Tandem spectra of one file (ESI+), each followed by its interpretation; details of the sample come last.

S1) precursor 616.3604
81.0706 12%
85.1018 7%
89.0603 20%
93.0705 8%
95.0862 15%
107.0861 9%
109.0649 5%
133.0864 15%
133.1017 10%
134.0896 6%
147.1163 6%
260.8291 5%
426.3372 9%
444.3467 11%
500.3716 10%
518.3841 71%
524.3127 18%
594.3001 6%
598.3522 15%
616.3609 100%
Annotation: Losses from the precursor: H2O to 598.3522, H3PO4 to 518.3841. Candidate ion formulas, none certain: C31H55NO9P+ (score 0.81, explains 85%). Top candidate: [M+H]+ of C31H54NO9P. Under C31H55NO9P+: main product ions: 598.3522 C31H53NO8P+, 518.3841 C31H52NO5+, 426.3372 C28H44NO2+, 147.1163 C11H15+, 109.0649 C7H9O+, 107.0861 C8H11+, 95.0862 C7H11+, 93.0705 C7H9+, 85.1018 C6H13+, 81.0706 C6H9+. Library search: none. Retention time: 663 s.

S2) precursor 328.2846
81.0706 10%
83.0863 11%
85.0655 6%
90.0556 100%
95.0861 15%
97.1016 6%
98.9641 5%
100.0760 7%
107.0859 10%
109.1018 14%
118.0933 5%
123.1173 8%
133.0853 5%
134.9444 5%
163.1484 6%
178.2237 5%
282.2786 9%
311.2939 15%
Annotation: C19H38NO3+; most likely C19H37NO3 as [M+H]+. No structure assigned. Class: Carboxylic acids and derivatives. Retention time: 671 s.
Assigned peaks: 163.1484 C12H19+; 123.1173 C9H15+; 109.1018 C8H13+; 107.0859 C8H11+; 100.0760 C5H10NO+; 97.1016 C7H13+; 95.0861 C7H11+; 90.0556 C3H8NO2+; 85.0655 C5H9O+; 83.0863 C6H11+; 81.0706 C6H9+
Chance of each structure for C19H37NO3 [M+H]+: Ala-C16:0, CCCCCCCCCCCCCCCC(=O)NC(C)C(=O)O: 30%; none of these: 70%

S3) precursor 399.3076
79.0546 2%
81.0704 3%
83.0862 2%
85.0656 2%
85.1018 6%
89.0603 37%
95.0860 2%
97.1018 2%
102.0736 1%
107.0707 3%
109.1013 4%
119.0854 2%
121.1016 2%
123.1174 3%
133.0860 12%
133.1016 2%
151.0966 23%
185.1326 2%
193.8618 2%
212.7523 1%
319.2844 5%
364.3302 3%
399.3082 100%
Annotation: C21H44NaO5+; most likely C21H44O5 as [M+Na]+. No structure assigned. Class: Organooxygen compounds. Another ion of the same compound would help confirm this. Retention time: 666 s.
Assigned peaks: 399.3082 precursor; 319.2844 C18H39O4+ loss of C3H5NaO; 151.0966 C6H15O4+; 123.1174 C9H15+; 121.1016 C9H13+; 119.0854 C9H11+; 109.1013 C8H13+; 107.0707 C4H11O3+; 97.1018 C7H13+; 95.0860 C7H11+; 85.1018 C6H13+; 85.0656 C5H9O+; 83.0862 C6H11+; 81.0704 C6H9+; 79.0546 C6H7+

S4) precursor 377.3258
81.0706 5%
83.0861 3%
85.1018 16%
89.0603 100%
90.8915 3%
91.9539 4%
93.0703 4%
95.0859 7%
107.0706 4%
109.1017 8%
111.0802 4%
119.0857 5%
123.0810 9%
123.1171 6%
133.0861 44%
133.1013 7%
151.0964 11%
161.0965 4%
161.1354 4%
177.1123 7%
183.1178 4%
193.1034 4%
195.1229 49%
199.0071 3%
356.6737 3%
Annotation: [M+H]+ of C21H44O5; a weak lead is 2-[2-[2-(2-tridecoxyethoxy)ethoxy]ethoxy]ethanol, CCCCCCCCCCCCCOCCOCCOCCOCCO or something close to it. Class: Organooxygen compounds. Retention time: 663 s.
Assigned peaks: 195.1229 C8H19O5+; 151.0964 C6H15O4+; 123.1171 C9H15+; 123.0810 C8H11O+; 119.0857 C9H11+; 109.1017 C8H13+; 107.0706 C4H11O3+; 95.0859 C7H11+; 85.1018 C6H13+; 81.0706 C6H9+
Chance of each structure for C21H44O5 [M+H]+: 2-[2-[2-(2-tridecoxyethoxy)ethoxy]ethoxy]ethanol, CCCCCCCCCCCCCOCCOCCOCCOCCO: 60%; none of these: 40%

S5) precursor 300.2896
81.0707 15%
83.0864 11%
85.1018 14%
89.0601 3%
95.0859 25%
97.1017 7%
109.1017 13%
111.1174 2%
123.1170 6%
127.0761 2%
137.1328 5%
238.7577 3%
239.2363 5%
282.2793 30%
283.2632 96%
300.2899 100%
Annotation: [M+H]+ of C18H37NO2; probably Palmitoylethanolamide, CCCCCCCCCCCCCCCC(=O)NCCO or a near isomer. Retention time: 658 s.
Assigned peaks: 300.2899 precursor; 283.2632 C18H35O2+ loss of NH3; 282.2793 C18H36NO+ loss of H2O; 137.1328 C10H17+; 123.1170 C9H15+; 109.1017 C8H13+; 97.1017 C7H13+; 95.0859 C7H11+; 85.1018 C6H13+; 83.0864 C6H11+; 81.0707 C6H9+
Chance of each structure for C18H37NO2 [M+H]+: Palmitoylethanolamide, CCCCCCCCCCCCCCCC(=O)NCCO: 76%; 2-aminoethyl hexadecanoate, CCCCCCCCCCCCCCCC(=O)OCCN: 4%; none of these: 20%

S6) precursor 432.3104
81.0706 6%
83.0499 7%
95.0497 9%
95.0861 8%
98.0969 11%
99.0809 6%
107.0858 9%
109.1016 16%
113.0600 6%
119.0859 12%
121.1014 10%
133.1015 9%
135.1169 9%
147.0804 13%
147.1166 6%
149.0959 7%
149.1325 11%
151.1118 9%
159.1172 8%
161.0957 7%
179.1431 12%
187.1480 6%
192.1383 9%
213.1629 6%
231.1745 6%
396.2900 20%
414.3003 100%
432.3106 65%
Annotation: Ion formula C26H42NO4+; adduct and structure open. Retention time: 669 s.
Assigned peaks: 432.3106 precursor; 396.2900 C26H38NO2+ loss of 2 H2O; 231.1745 C16H23O+; 192.1383 C12H18NO+; 187.1480 C14H19+; 179.1431 C12H19O+; 161.0957 C11H13O+; 159.1172 C12H15+; 151.1118 C10H15O+; 149.1325 C11H17+; 149.0959 C10H13O+; 147.1166 C11H15+; 147.0804 C10H11O+; 135.1169 C10H15+; 121.1014 C9H13+; 119.0859 C9H11+; 113.0600 C6H9O2+; 109.1016 C8H13+; 107.0858 C8H11+; 99.0809 C6H11O+; 98.0969 C6H12N+; 95.0861 C7H11+; 95.0497 C6H7O+; 83.0499 C5H7O+; 81.0706 C6H9+

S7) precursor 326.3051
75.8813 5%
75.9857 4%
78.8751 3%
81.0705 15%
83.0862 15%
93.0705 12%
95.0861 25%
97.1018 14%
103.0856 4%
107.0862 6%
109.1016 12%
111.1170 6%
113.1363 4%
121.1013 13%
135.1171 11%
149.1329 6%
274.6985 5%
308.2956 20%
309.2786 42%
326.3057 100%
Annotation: Ion formula C20H40NO2+; adduct and structure open. Class: Organonitrogen compounds. Retention time: 662 s.
Assigned peaks: 326.3057 precursor; 308.2956 C20H38NO+ loss of H2O; 149.1329 C11H17+; 135.1171 C10H15+; 121.1013 C9H13+; 111.1170 C8H15+; 109.1016 C8H13+; 107.0862 C8H11+; 97.1018 C7H13+; 95.0861 C7H11+; 93.0705 C7H9+; 83.0862 C6H11+; 81.0705 C6H9+

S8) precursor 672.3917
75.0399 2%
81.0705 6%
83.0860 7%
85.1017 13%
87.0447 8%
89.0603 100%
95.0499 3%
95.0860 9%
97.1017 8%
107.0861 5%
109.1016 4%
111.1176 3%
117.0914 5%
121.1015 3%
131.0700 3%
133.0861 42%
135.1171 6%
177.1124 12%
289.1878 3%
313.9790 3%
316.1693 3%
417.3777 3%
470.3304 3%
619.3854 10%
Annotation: Low-mass fragments fit 135.1171 C10H15+, 117.0914 C6H13O2+, 97.1017 C7H13+, 95.0860 C7H11+, 89.0603 C4H9O2+, 87.0447 C4H7O2+, 85.1017 C6H13+, 83.0860 C6H11+, 81.0705 C6H9+. Commonly read as 89.0603 (polyethylene glycol unit), though other structures fit. No formula scored well. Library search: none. Retention time: 673 s.

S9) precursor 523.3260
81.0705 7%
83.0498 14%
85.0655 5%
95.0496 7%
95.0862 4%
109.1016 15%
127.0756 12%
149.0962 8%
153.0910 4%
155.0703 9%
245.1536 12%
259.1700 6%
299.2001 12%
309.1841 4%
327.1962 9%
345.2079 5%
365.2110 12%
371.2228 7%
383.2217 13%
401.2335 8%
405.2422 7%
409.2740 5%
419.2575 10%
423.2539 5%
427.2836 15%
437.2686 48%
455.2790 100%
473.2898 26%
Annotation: C29H47O8+; most likely C29H46O8 as [M+H]+. No structure assigned. Retention time: 663 s.

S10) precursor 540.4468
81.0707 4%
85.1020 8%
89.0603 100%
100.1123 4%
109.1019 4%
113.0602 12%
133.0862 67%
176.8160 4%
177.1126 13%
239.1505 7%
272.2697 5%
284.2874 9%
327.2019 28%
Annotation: [M+NH4]+ of C28H58O8; a weak lead is CCCCCCCCCCCCCCOCCOCCOCCOCCOCCOCCOCCO or something close to it. Class: Organooxygen compounds. Retention time: 674 s.
Assigned peaks: 327.2019 C14H31O8+; 239.1505 C10H23O6+; 113.0602 C6H9O2+; 109.1019 C8H13+; 85.1020 C6H13+; 81.0707 C6H9+
Chance of each structure for C28H58O8 [M+NH4]+: CCCCCCCCCCCCCCOCCOCCOCCOCCOCCOCCOCCO: 59%; none of these: 41%

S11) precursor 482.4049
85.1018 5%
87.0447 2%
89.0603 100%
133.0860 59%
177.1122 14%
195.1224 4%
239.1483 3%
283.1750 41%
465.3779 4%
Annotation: C25H56NO7+; most likely C25H52O7 as [M+NH4]+. No structure assigned. Class: Organooxygen compounds. Retention time: 660 s.
Assigned peaks: 283.1750 C12H27O7+; 85.1018 C6H13+
Chance of each structure for C25H52O7 [M+NH4]+: CCCCCCCCCCCCCOCCOCCOCCOCCOCCOCCO: 27%; CCCCCCCCCCCC(C)OCCOCCOCCOCCOCCOCCO (in silico): 8%; none of these: 65%

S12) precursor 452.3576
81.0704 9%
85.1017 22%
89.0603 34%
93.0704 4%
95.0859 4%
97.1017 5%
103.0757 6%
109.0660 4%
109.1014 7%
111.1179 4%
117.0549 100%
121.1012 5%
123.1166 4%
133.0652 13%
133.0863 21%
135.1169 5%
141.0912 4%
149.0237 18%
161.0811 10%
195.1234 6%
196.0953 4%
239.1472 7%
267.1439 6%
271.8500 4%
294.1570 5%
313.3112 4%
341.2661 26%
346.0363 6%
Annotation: [M+NH4]+ of C23H46O7; a weak lead is CCCCCCCCCCCCOCCOCCOCCOCCOCC(=O)OC or something close to it. Class: Carboxylic acids and derivatives. Retention time: 667 s.
Assigned peaks: 313.3112 C20H41O2+; 267.1439 C11H23O7+; 195.1234 C8H19O5+; 161.0811 C7H13O4+; 135.1169 C10H15+; 133.0652 C9H9O+; 123.1166 C9H15+; 121.1012 C9H13+; 117.0549 C5H9O3+; 109.1014 C8H13+; 103.0757 C5H11O2+; 97.1017 C7H13+; 95.0859 C7H11+; 89.0603 C4H9O2+; 85.1017 C6H13+; 81.0704 C6H9+
Chance of each structure for C23H46O7 [M+NH4]+: CCCCCCCCCCCCOCCOCCOCCOCCOCC(=O)OC: 56%; none of these: 44%

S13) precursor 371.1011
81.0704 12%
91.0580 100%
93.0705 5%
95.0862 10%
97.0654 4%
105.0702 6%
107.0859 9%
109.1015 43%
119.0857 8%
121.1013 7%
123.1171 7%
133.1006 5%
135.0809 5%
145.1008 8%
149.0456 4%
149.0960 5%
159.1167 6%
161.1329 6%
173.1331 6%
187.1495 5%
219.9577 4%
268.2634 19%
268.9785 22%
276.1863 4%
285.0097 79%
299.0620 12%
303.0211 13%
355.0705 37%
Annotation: Low-mass fragments fit 161.1329 C12H17+, 123.1171 C9H15+, 121.1013 C9H13+, 119.0857 C9H11+, 109.1015 C8H13+, 107.0859 C8H11+, 105.0702 C8H9+, 95.0862 C7H11+, 93.0705 C7H9+, 81.0704 C6H9+. No formula scored well. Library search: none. Retention time: 670 s.

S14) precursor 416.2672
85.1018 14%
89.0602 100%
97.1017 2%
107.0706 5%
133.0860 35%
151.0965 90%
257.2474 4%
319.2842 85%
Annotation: [M+NH4]+ of C18H38O7S; probably 2-[2-(2-dodecoxyethoxy)ethoxy]ethyl hydrogen sulfate, CCCCCCCCCCCCOCCOCCOCCOS(=O)(=O)O or a near isomer. Class: Organic sulfuric acids and derivatives. Retention time: 670 s.
Assigned peaks: 257.2474 C16H33O2+; 151.0965 C6H15O4+; 107.0706 C4H11O3+; 89.0602 C4H9O2+; 85.1018 C6H13+
Chance of each structure for C18H38O7S [M+NH4]+: 2-[2-(2-dodecoxyethoxy)ethoxy]ethyl hydrogen sulfate, CCCCCCCCCCCCOCCOCCOCCOS(=O)(=O)O: 70%; none of these: 30%

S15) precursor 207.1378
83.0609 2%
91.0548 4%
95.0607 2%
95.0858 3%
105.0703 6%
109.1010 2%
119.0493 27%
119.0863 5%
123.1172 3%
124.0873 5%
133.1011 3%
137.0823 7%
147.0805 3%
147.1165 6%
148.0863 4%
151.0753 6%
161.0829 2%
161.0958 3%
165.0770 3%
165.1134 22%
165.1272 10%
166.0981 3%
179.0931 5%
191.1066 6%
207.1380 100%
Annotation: C13H19O2+; most likely C13H18O2 as [M+H]+. No structure assigned. Retention time: 662 s.
Assigned peaks: 207.1380 precursor; 191.1066 C12H15O2+ loss of CH4; 165.1272 C11H17O+ loss of C2H2O; 161.0958 C11H13O+ loss of C2H6O; 151.0753 C9H11O2+ loss of C4H8; 147.1165 C11H15+ loss of C2H4O2; 147.0805 C10H11O+ loss of C3H8O; 123.1172 C9H15+ loss of C4H4O2; 119.0863 C9H11+ loss of C4H8O2; 119.0493 C8H7O+ loss of C5H12O; 109.1010 C8H13+ loss of C5H6O2; 105.0703 C8H9+; 95.0858 C7H11+; 91.0548 C7H7+

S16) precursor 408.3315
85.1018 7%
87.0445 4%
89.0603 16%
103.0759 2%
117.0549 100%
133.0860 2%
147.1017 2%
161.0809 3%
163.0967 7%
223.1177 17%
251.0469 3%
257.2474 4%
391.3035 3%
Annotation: [M+NH4]+ of C21H42O6; probably methyl 2-[2-[2-(2-dodecoxyethoxy)ethoxy]ethoxy]acetate, CCCCCCCCCCCCOCCOCCOCCOCC(=O)OC or a near isomer. Retention time: 668 s.
Assigned peaks: 223.1177 C9H19O6+; 163.0967 C7H15O4+; 117.0549 C5H9O3+; 87.0445 C4H7O2+; 85.1018 C6H13+
Chance of each structure for C21H42O6 [M+NH4]+: methyl 2-[2-[2-(2-dodecoxyethoxy)ethoxy]ethoxy]acetate, CCCCCCCCCCCCOCCOCCOCCOCC(=O)OC: 73%; none of these: 27%

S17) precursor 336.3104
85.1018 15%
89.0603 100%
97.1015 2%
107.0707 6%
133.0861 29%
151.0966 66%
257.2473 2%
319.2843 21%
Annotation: [M+NH4]+ of C18H38O4; probably Triethylene Glycol Monododecyl Ether, CCCCCCCCCCCCOCCOCCOCCO or a near isomer. Class: Organooxygen compounds. Retention time: 669 s.
Assigned peaks: 319.2843 C18H39O4+ loss of NH3; 151.0966 C6H15O4+; 107.0707 C4H11O3+; 85.1018 C6H13+
Chance of each structure for C18H38O4 [M+NH4]+: Triethylene Glycol Monododecyl Ether, CCCCCCCCCCCCOCCOCCOCCO: 72%; 2-[2-[2-(10-methylundecoxy)ethoxy]ethoxy]ethanol, CC(C)CCCCCCCCCOCCOCCOCCO: 6%; 2-[2-[2-(3-methylundecoxy)ethoxy]ethoxy]ethanol, CCCCCCCCC(C)CCOCCOCCOCCO: 5%; 2-[2-[2-(9-methylundecoxy)ethoxy]ethoxy]ethanol, CCC(C)CCCCCCCCOCCOCCOCCO: 4%; 2-[2-[2-(5-methylundecoxy)ethoxy]ethoxy]ethanol, CCCCCCC(C)CCCCOCCOCCOCCO: 3%; none of these: 10%

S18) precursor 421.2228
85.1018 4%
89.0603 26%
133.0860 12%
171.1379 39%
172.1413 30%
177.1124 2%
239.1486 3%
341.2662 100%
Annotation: Tentative composition C18H38NaO7S+. The call may need more than this one scan. Retention time: 665 s.

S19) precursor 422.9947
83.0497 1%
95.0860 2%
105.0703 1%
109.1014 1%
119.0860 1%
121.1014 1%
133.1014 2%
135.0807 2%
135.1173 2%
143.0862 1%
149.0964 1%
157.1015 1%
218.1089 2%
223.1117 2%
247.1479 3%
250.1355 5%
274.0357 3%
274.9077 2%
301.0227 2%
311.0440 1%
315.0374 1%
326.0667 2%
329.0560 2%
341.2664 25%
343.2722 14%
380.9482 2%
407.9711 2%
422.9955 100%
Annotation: Low-mass fragments fit 149.0964 C10H13O+, 143.0862 C11H11+, 135.1173 C10H15+, 135.0807 C9H11O+, 119.0860 C9H11+, 95.0860 C7H11+. No formula scored well. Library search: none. Retention time: 668 s.

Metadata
Source given for the study: environmental samples
MS platform: Q Exactive
Preparation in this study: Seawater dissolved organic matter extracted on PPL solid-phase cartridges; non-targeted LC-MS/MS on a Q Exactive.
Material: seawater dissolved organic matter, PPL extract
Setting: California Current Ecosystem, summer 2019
Extract: PPL solid-phase extraction
Title: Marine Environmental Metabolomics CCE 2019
